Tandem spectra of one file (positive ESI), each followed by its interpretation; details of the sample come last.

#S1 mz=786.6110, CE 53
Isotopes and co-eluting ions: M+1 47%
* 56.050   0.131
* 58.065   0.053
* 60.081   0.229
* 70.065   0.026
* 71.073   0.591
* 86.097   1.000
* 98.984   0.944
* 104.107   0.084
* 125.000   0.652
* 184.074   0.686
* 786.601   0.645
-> Low-mass fragments fit 104.107 C5H14NO+, 86.097 C5H12N+, 60.081 C3H10N+, 58.065 C3H8N+, 56.050 C3H6N+. Eluted at 509 s.

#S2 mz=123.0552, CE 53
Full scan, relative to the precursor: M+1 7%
* 52.982   0.017
* 53.039   0.047 C4H5+ (C2H2N2O lost)
* 80.050   0.506 C5H6N+ (HNCO lost)
* 92.000   0.089
* 92.006   0.036
* 96.044   0.153 C5H6NO+ (HCN lost)
* 106.029   0.024 C6H4NO+ (NH3 lost)
* 123.055   1.000 C6H7N2O+ precursor
-> Likely Nicotinamide, NC(=O)c1cccnc1 (C6H6N2O, [M+H]+). Confidence 0.88. Eluted at 505 s.
Candidates for C6H6N2O [M+H]+, with the chance of each: 0.88 Nicotinamide, NC(=O)c1cccnc1 | 0.04 Isonicotinamide, NC(=O)c1ccncc1 | 0.08 something else

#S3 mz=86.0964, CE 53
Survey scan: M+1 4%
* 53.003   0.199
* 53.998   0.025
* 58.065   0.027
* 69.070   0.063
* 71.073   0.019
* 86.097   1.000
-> The ion is C5H12N+. Eluted at 512 s.

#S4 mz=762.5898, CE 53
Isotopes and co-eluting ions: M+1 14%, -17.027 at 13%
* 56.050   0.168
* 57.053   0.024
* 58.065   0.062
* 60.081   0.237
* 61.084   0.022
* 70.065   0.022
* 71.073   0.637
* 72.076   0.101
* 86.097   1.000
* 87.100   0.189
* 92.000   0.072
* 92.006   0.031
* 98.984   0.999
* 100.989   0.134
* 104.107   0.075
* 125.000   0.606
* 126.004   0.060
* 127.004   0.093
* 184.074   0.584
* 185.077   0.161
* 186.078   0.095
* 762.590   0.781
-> Low-mass fragments fit 104.107 C5H14NO+, 86.097 C5H12N+, 60.081 C3H10N+, 58.065 C3H8N+, 56.050 C3H6N+. Eluted at 502 s.

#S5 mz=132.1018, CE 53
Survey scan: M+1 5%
* 86.097   1.000 C5H12N+ (CH2O2 lost)
* 132.102   0.027 C6H14NO2+ precursor
-> Likely formula C6H13NO2 ([M+H]+, ion C6H14NO2+). Class: Carboxylic acids and derivatives. A better scan would help confirm this. Confidence 0.73. Eluted at 508 s.
Candidates for C6H13NO2 [M+H]+, with the chance of each: 0.25 Leucine, CC(C)CC(N)C(=O)O | 0.05 Isoleucine, CCC(C)C(N)C(=O)O | 0.70 something else

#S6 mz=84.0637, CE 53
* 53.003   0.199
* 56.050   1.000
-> Likely formula C4H6N2 ([M+H]+, ion C4H7N2+). What was isolated is the M+1 isotope of that ion. Confidence 0.82. Eluted at 508 s.

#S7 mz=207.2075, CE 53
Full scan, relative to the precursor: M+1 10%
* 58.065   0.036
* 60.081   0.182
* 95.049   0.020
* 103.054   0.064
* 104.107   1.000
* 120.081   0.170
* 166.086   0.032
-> Possibly a dimer of the ion at 104.107. Low-mass fragments fit 104.107 C5H14NO+, 60.081 C3H10N+. Commonly read as 104.107 (choline), though other structures fit. Eluted at 508 s.

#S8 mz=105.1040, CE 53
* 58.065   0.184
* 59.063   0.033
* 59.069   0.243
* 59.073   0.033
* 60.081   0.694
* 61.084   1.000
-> Low-mass fragments fit 60.081 C3H10N+, 58.065 C3H8N+. The spectrum may be mixed. Eluted at 509 s.

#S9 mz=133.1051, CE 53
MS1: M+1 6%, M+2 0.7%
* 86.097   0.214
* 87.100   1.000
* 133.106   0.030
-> The ion is C6H14NO2+. What was isolated is the M+1 isotope of that ion. Eluted at 511 s.

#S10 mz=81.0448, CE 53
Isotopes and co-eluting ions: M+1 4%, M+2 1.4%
* 53.998   0.370
* 54.034   1.000 C3H4N+ (HCN lost)
* 81.045   0.584 C4H5N2+ precursor
-> Likely formula C4H4N2 ([M+H]+, ion C4H5N2+). Confidence 0.88. Eluted at 505 s.
Candidates for C4H4N2 [M+H]+, with the chance of each: 0.29 Pyrimidine, c1cncnc1 | 0.07 Pyridazine, c1ccnnc1 | 0.07 Pyrazine, c1cnccn1 | 0.57 something else

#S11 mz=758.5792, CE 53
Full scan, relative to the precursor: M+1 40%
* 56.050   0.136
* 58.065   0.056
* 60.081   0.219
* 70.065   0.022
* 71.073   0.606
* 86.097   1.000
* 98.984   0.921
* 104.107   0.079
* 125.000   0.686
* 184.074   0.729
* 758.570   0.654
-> Low-mass fragments fit 104.107 C5H14NO+, 86.097 C5H12N+, 60.081 C3H10N+, 58.065 C3H8N+, 56.050 C3H6N+. Eluted at 509 s.

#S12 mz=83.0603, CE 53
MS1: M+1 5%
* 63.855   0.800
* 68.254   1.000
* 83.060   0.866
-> The ion is C4H7N2+. A better scan would help confirm this. Much of the strong signal is not assigned to this ion. Eluted at 508 s.

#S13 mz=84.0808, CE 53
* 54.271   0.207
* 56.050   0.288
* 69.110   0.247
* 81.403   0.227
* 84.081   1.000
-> The ion is C5H10N+. A better scan would help confirm this. The spectrum may be mixed. Eluted at 502 s.

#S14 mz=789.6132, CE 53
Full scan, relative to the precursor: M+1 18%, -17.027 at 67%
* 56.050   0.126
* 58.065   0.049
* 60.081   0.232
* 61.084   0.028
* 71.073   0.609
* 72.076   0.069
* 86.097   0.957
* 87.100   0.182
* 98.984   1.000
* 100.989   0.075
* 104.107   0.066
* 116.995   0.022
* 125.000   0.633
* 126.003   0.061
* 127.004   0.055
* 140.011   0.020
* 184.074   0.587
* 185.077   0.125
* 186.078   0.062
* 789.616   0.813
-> Low-mass fragments fit 104.107 C5H14NO+, 86.097 C5H12N+, 60.081 C3H10N+, 56.050 C3H6N+. Eluted at 502 s.

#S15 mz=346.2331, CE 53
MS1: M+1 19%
* 56.050   0.038
* 57.058   0.021
* 69.070   0.131 C5H9+
* 86.097   1.000 C5H12N+
* 120.066   0.030
* 199.181   0.133 C11H23N2O+ (C5H9NO4 lost)
* 227.175   0.317 C12H23N2O2+ (C4H9NO3 lost)
* 233.148   0.022
* 328.223   0.108 C16H30N3O4+ (H2O lost)
* 346.232   0.060 C16H32N3O5+ precursor
-> Likely formula C16H31N3O5 ([M+H]+, ion C16H32N3O5+). Class: Polypeptides. A better scan would help confirm this. Confidence 0.93. Eluted at 502 s.

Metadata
Source: Mus musculus
MS platform: Thermo Q Exactive Orbitrap
Time: 4 h after injection
Material: duodenum intestinal content
Dose: 3 µg per mouse
Treatment: intracerebroventricular leptin
Sample: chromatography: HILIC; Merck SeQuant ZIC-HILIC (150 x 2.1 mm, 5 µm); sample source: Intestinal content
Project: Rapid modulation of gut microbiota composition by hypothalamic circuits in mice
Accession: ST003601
